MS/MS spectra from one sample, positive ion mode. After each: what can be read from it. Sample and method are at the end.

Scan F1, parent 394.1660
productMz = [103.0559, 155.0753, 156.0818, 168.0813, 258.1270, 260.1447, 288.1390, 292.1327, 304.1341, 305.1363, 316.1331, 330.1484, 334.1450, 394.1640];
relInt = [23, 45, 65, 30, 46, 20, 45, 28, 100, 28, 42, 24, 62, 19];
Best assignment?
Best ion formula, uncertain: C23H24NO5+. Estimated probability 0.79. Elutes at 313 s.
Peaks:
103.0559 C8H7+
156.0818 C11H10N+
168.0813 C12H10N+
258.1270 C16H18O3+•
260.1447 C19H18N+ loss of C4H6O5
288.1390 C20H18NO+ loss of C3H6O4
292.1327 C16H20O5+•
304.1341 C20H18NO2+ loss of C3H6O3
330.1484 C19H22O5+•
334.1450 C21H20NO3+ loss of C2H4O2
394.1640 precursor

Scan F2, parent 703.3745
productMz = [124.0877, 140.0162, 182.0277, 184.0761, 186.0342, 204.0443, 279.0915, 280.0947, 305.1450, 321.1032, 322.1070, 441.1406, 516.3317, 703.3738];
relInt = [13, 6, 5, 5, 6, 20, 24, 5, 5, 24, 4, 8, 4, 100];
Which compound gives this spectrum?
No formula scored well. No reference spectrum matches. Elutes at 461 s.

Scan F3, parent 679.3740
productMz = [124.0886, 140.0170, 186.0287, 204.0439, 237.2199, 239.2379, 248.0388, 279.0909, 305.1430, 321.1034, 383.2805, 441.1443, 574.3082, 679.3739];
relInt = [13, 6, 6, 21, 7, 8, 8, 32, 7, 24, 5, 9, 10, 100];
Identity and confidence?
No formula scored well. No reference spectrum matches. Elutes at 476 s.

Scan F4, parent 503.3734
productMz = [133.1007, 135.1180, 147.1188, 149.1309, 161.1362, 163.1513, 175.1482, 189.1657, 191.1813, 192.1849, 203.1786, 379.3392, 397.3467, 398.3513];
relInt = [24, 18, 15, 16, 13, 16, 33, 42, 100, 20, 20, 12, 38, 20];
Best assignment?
Likely formula C31H50O5 ([M+H]+, ion C31H51O5+). Estimated probability 0.72. Elutes at 495 s.
Candidates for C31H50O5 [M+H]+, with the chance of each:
CC(=O)OC1CCC2(C)C(CCC3(C)C2CCC2C4C(C(C)O)CCC4(C(=O)O)CCC23C)C1(C)C (in silico) 14%
other 86%
Peaks:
135.1180 C10H15+
147.1188 C11H15+
175.1482 C13H19+
189.1657 C14H21+
191.1813 C14H23+
379.3392 C28H43+ loss of C3H8O5
397.3467 C28H45O+ loss of C3H6O4

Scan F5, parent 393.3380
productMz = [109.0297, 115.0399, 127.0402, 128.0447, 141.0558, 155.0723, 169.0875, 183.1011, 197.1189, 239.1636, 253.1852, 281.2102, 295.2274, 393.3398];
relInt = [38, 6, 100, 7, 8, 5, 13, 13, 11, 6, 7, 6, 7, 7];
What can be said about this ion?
Small ions: 115.0399 C5H7O3+, 109.0297 C6H5O2+. No formula scored well. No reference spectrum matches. Elutes at 609 s.

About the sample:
Source given for the study: food metagenome
Acquired on: maXis
Study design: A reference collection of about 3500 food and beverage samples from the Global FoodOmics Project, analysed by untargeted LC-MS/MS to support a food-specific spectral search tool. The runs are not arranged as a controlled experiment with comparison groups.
Material: food and beverage
Method: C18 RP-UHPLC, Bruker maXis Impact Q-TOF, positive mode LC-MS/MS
Extract: ethanol
Dataset: Global Foodomics dataset 3500
Keywords: food
